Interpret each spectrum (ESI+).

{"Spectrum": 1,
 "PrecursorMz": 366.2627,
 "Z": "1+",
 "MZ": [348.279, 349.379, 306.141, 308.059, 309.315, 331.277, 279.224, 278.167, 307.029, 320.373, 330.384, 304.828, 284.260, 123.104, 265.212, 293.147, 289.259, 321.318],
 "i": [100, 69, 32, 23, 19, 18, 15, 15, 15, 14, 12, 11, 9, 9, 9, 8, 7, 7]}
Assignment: Tentative composition C21H36NO4+. Some main peaks are unassigned, so the spectrum may be mixed. Retention time: 30.7 min.

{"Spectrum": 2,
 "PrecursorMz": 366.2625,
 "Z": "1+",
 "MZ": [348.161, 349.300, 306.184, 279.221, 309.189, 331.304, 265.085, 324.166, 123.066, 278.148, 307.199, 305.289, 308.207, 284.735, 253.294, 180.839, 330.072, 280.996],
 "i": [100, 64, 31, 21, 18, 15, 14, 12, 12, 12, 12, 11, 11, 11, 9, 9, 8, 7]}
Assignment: Tentative composition C21H36NO4+. This scan alone may not settle the call. Some main peaks are unassigned, so the spectrum may be mixed. Retention time: 29.7 min.

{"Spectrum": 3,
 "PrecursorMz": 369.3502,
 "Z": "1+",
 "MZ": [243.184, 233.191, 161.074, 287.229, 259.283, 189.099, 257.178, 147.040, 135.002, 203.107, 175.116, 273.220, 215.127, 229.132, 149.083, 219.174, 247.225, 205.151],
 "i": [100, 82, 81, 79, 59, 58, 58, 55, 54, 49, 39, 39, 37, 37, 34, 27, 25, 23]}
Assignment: The ion is C27H45+. This scan alone may not settle the call. Some main peaks are unassigned, so the spectrum may be mixed. Retention time: 29.4 min.

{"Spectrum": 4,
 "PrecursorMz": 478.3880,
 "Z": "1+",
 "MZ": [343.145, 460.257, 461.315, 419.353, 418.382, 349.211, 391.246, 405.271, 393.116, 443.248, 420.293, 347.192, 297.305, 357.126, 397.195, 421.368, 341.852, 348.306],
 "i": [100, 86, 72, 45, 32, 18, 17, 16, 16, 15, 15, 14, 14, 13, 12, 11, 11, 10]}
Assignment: Tentative composition C29H52NO4+. Some main peaks are unassigned, so the spectrum may be mixed. Retention time: 30.6 min.

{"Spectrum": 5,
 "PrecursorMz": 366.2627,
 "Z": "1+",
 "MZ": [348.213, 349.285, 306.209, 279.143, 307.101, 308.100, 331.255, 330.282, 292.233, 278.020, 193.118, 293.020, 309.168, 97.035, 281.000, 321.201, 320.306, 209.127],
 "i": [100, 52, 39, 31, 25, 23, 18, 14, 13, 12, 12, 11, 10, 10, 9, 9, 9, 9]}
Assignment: Tentative composition C21H36NO4+. Some main peaks are unassigned, so the spectrum may be mixed. Retention time: 30.3 min.

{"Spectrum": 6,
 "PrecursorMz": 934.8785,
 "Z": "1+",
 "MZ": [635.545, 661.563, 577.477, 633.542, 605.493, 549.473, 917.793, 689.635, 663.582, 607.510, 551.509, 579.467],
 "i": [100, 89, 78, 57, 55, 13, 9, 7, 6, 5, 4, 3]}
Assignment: Tentative composition C59H116NO6+. Some main peaks are unassigned, so the spectrum may be mixed. Retention time: 29.9 min.

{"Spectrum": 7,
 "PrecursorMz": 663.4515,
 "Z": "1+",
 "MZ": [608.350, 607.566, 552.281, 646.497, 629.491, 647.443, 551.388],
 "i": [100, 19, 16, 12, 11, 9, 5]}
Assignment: The ion is C42H64O4P+. This scan alone may not settle the call. Some main peaks are unassigned, so the spectrum may be mixed. Retention time: 30.9 min.

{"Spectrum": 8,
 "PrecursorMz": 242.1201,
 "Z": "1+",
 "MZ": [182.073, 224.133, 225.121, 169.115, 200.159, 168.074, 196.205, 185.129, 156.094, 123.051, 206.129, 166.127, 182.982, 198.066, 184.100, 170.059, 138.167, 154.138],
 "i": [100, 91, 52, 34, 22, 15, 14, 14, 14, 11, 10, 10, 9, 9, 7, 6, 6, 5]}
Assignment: Tentative composition C12H20NO2S+. This scan alone may not settle the call. Some main peaks are unassigned, so the spectrum may be mixed. Retention time: 29.9 min.

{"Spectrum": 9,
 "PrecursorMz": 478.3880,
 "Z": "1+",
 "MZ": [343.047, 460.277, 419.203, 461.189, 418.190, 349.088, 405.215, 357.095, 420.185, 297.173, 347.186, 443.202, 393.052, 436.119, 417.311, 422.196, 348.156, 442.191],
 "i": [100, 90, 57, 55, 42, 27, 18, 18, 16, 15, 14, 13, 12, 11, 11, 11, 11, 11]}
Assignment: Tentative composition C29H52NO4+. Some main peaks are unassigned, so the spectrum may be mixed. Retention time: 30.8 min.

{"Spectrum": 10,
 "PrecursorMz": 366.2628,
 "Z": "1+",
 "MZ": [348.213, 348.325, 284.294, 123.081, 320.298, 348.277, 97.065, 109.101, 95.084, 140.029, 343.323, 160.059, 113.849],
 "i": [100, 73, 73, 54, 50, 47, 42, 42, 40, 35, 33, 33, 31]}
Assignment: Tentative composition C21H36NO4+. Retention time: 30.8 min.

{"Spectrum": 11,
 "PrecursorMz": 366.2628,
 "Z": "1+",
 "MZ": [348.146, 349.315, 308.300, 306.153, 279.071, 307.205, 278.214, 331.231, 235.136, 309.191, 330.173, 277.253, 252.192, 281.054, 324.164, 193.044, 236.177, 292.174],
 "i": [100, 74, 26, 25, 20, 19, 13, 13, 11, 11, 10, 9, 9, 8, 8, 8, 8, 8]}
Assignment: Tentative composition C21H36NO4+. This scan alone may not settle the call. Some main peaks are unassigned, so the spectrum may be mixed. Retention time: 30.9 min.

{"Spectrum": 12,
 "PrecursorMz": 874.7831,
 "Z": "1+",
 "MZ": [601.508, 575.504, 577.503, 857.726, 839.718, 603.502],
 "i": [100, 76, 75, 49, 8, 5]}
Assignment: The ion is C55H104NO6+. Retention time: 29.6 min.

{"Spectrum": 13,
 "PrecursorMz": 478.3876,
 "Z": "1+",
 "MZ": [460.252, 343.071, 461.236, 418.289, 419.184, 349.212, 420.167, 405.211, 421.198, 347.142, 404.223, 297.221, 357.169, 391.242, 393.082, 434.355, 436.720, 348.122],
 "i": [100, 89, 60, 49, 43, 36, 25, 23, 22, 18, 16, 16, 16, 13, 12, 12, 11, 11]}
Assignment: Tentative composition C29H52NO4+. Some main peaks are unassigned, so the spectrum may be mixed. Retention time: 30.2 min.

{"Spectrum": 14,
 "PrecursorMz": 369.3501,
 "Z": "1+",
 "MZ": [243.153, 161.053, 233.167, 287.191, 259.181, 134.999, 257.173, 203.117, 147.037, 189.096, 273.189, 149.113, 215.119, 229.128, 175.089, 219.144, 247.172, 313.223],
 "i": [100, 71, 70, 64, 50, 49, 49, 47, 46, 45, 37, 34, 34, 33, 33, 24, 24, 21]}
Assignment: The ion is C27H45+. This scan alone may not settle the call. Some main peaks are unassigned, so the spectrum may be mixed. Retention time: 29.5 min.

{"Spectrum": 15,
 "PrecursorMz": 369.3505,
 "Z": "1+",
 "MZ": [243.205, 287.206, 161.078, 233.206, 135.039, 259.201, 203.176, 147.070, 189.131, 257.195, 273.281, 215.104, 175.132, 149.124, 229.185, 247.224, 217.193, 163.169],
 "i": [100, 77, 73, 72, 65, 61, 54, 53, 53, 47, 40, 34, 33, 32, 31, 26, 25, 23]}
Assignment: Tentative composition C27H45+. This scan alone may not settle the call. Some main peaks are unassigned, so the spectrum may be mixed. Retention time: 30.2 min.

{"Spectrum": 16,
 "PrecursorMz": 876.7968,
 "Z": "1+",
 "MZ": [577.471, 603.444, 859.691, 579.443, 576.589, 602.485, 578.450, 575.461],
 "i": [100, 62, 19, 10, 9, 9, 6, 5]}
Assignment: Tentative composition C55H106NO6+. This scan alone may not settle the call. Confidence 0.77. Retention time: 29.4 min.
Annotated peaks: 577.471 = C35H63NO5+•

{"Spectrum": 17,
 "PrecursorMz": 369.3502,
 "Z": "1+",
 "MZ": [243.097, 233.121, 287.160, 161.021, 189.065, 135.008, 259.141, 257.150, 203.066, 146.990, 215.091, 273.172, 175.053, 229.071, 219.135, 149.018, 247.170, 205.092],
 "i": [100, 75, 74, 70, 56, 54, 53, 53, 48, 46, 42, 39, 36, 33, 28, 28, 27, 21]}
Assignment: The ion is C27H45+. This scan alone may not settle the call. Some main peaks are unassigned, so the spectrum may be mixed. Retention time: 29.8 min.

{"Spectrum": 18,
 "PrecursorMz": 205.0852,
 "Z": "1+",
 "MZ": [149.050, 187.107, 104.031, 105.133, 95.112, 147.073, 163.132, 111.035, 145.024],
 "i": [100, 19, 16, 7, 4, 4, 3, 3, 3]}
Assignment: Tentative composition C12H13O3+. This scan alone may not settle the call. Some main peaks are unassigned, so the spectrum may be mixed. Retention time: 29.6 min.

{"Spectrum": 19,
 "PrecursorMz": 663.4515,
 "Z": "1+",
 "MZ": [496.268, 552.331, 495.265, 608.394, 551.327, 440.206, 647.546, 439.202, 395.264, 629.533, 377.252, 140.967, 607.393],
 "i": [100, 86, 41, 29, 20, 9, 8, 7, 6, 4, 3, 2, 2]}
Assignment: Likely Tris(2,4-di-tert-butylphenyl)phosphate, CC(C)(C)c1ccc(OP(=O)(Oc2ccc(C(C)(C)C)cc2C(C)(C)C)Oc2ccc(C(C)(C)C)cc2C(C)(C)C)c(C(C)(C)C)c1 (C42H63O4P, [M+H]+). Retention time: 30.9 min.

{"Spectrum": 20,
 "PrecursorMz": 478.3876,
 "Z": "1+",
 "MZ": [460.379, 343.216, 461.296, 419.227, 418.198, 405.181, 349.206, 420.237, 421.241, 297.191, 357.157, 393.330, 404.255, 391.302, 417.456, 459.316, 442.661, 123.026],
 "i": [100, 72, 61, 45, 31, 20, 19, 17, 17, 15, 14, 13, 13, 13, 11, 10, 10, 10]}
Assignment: The ion is C29H52NO4+. Some main peaks are unassigned, so the spectrum may be mixed. Retention time: 30.0 min.

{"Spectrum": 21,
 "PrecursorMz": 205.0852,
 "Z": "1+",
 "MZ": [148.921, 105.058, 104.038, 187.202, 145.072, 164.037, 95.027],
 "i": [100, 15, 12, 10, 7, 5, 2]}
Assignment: Tentative composition C12H13O3+. This scan alone may not settle the call. Some main peaks are unassigned, so the spectrum may be mixed. Retention time: 30.1 min.

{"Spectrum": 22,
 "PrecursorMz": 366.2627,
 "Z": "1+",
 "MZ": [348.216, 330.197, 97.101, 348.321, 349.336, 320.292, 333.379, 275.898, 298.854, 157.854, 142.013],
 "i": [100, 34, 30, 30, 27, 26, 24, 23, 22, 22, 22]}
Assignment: Tentative composition C21H36NO4+. This scan alone may not settle the call. Retention time: 30.2 min.

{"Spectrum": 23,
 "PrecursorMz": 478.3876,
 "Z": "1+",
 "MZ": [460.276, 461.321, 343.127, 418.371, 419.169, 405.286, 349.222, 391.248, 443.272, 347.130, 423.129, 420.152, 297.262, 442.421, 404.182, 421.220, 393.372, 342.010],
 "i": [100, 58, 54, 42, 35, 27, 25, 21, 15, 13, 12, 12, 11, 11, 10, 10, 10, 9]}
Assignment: Tentative composition C29H52NO4+. Some main peaks are unassigned, so the spectrum may be mixed. Retention time: 29.6 min.

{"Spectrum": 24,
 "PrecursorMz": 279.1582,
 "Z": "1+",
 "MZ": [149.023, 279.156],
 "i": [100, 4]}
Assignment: Likely formula C16H22O4 ([M+H]+, ion C16H23O4+). Confidence 0.78. Retention time: 30.3 min.
Chance of each structure for C16H22O4 [M+H]+: 27% Dibutyl phthalate, CCCCOC(=O)c1ccccc1C(=O)OCCCC | 6% Diisobutyl phthalate, CC(C)COC(=O)c1ccccc1C(=O)OCC(C)C | 5% Octyl hydrogen phthalate, CCCCCCCCOC(=O)c1ccccc1C(=O)O | 62% not listed
Annotated peaks: 149.023 = C8H5O3+ | 279.156 = precursor

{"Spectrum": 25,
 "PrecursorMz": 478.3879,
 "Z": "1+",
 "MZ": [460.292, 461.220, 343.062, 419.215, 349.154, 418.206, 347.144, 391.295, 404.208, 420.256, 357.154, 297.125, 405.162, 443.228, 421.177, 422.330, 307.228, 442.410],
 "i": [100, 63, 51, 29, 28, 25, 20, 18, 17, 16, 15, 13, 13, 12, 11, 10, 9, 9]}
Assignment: Tentative composition C29H52NO4+. Some main peaks are unassigned, so the spectrum may be mixed. Retention time: 29.4 min.

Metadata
Organism: Homo sapiens
Instrument: LTQ Velos ETD
This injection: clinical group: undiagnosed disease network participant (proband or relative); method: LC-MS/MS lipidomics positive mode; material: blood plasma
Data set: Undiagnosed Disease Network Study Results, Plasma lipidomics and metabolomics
